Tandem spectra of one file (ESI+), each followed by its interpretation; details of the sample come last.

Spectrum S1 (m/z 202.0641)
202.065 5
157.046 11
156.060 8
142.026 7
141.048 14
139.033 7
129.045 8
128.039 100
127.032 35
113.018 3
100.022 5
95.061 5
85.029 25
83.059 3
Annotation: Tentatively Ovothiol A, Cn1cnc(S)c1CC(N)C(=O)O (C7H11N3O2S, [M+H]+). (p = 0.55). Retention 0.3 min.
Ranked candidates for C7H11N3O2S [M+H]+: Ovothiol A, Cn1cnc(S)c1CC(N)C(=O)O, p=0.55; Cn1cnc(CC(N)C(=O)O)c1S, p=0.06; not listed, p=0.39
Peak formulas, by exact mass: m/z 85.029 C4H5O2+; m/z 95.061 C5H7N2+; m/z 100.022 C4H6NS+; m/z 127.032 C5H7N2S+ (C2H5NO2 lost); m/z 139.033 C6H7N2S+ (CH5NO2 lost); m/z 141.048 C6H9N2S+ (CH3NO2 lost); m/z 202.065 precursor

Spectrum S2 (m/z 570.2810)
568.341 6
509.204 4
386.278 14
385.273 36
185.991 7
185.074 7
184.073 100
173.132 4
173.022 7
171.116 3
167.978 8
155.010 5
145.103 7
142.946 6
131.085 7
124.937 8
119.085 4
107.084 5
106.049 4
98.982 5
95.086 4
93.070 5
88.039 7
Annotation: Probably LPS 22:6, C28H44NO9P, as [M+H]+. A better scan would help confirm this. (p = 0.76). Retention 6.7 min.
Peak formulas, by exact mass: m/z 88.039 C3H6NO2+; m/z 93.070 C7H9+; m/z 131.085 C10H11+; m/z 155.010 C3H8O5P+; m/z 385.273 C25H37O3+

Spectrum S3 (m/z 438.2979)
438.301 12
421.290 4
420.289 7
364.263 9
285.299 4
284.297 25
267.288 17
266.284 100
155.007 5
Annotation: Tentatively the lipid LPE O-16:1 (C21H44NO6P, [M+H]+). This ion alone may not settle the call. (p = 0.59). Retention 7.1 min.
Peak formulas, by exact mass: m/z 266.284 C18H36N+; m/z 438.301 precursor

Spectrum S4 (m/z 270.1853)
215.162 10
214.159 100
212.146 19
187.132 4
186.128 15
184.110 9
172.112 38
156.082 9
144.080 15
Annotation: Ion C18H24NO+, likely [M+H]+ of C18H23NO; structure open. (p = 0.90). Retention 7.6 min.
Peak formulas, by exact mass: m/z 144.080 C10H10N+; m/z 172.112 C12H14N+ (C6H10O lost); m/z 186.128 C13H16N+ (C5H8O lost); m/z 214.159 C15H20N+ (C3H4O lost)

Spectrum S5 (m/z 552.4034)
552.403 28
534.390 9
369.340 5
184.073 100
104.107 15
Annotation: Probably LPC 20:0 or its isomer PC O-20:0, C28H58NO7P, as [M+H]+. (p = 0.83). Retention 7.8 min.
Peak formulas, by exact mass: m/z 104.107 C5H14NO+; m/z 534.390 C28H57NO6P+ (H2O lost); m/z 552.403 precursor

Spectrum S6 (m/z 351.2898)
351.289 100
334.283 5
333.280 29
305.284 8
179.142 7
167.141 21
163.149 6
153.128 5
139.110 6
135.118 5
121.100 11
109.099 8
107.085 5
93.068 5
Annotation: [M+H]+ of C22H38O3; a weak lead is 3,4-Dimethyl-5-pentyl-2-furanundecanoic acid, CCCCCc1oc(CCCCCCCCCCC(=O)O)c(C)c1C or something close to it. A better scan would help confirm this. (p = 0.51). Retention 9.2 min.
Ranked candidates for C22H38O3 [M+H]+: 3,4-Dimethyl-5-pentyl-2-furanundecanoic acid, CCCCCc1oc(CCCCCCCCCCC(=O)O)c(C)c1C, p=0.37; 11-(5-hexyl-4-methylfuran-2-yl)undecanoic acid, CCCCCCc1oc(CCCCCCCCCCC(=O)O)cc1C, p=0.04; not listed, p=0.59
Peak formulas, by exact mass: m/z 107.085 C8H11+; m/z 121.100 C9H13+; m/z 153.128 C10H17O+; m/z 179.142 C12H19O+; m/z 305.284 C21H37O+ (CH2O2 lost); m/z 333.280 C22H37O2+ (H2O lost); m/z 351.289 precursor

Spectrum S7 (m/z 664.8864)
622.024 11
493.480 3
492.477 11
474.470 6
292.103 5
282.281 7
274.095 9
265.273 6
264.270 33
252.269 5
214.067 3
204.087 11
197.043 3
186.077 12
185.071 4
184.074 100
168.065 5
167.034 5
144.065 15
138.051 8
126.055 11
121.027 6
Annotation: By mass alone: 144.065 C6H10NO3+, 126.055 C6H8NO2+. No confident formula. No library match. Retention 9.4 min.

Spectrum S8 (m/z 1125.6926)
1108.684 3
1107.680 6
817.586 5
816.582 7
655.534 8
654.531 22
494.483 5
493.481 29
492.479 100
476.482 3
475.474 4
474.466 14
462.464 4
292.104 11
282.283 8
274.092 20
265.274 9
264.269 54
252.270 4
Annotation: [M+H]+ of C55H100N2O21; a weak lead is GM3 d18:1/14:0, CCCCCCCCCCCCCC=CC(O)C(COC1OC(CO)C(OC2OC(CO)C(O)C(OC3(C(=O)O)CC(O)C(NC(C)=O)C(C(O)C(O)CO)O3)C2O)C(O)C1O)NC(=O)CCCCCCCCCCCCC or something close to it. (p = 0.53). Retention 9.5 min.
Ranked candidates for C55H100N2O21 [M+H]+: GM3 d18:1/14:0, CCCCCCCCCCCCCC=CC(O)C(COC1OC(CO)C(OC2OC(CO)C(O)C(OC3(C(=O)O)CC(O)C(NC(C)=O)C(C(O)C(O)CO)O3)C2O)C(O)C1O)NC(=O)CCCCCCCCCCCCC, p=0.53; not listed, p=0.47
Peak formulas, by exact mass: m/z 264.269 C18H34N+; m/z 274.092 C11H16NO7+; m/z 292.104 C14H16N2O5+•; m/z 474.466 C32H60NO+; m/z 492.479 C32H62NO2+; m/z 816.582 C44H82NO12+; m/z 817.586 C41H85O15+; m/z 1107.680 C55H99N2O20+ (H2O lost)

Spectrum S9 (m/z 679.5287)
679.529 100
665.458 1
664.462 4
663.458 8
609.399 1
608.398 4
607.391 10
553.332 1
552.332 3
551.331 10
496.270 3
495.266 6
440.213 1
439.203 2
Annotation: Ion formula probably C39H74NaO7+. What was isolated is the M+2 isotope of that ion. Retention 11.8 min.

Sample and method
Source given for the study: food metagenome
Instrument: maXis
Study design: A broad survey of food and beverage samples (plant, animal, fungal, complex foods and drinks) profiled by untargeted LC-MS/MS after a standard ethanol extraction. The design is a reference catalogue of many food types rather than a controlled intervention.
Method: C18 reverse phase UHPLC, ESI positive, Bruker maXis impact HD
Material: Mackerel_raw
Dataset: GFOP - Food - Beverage - Data set 1
Keywords: GFOP, Food, Beverage, FoodOmics, untargeted metabolomics
Repository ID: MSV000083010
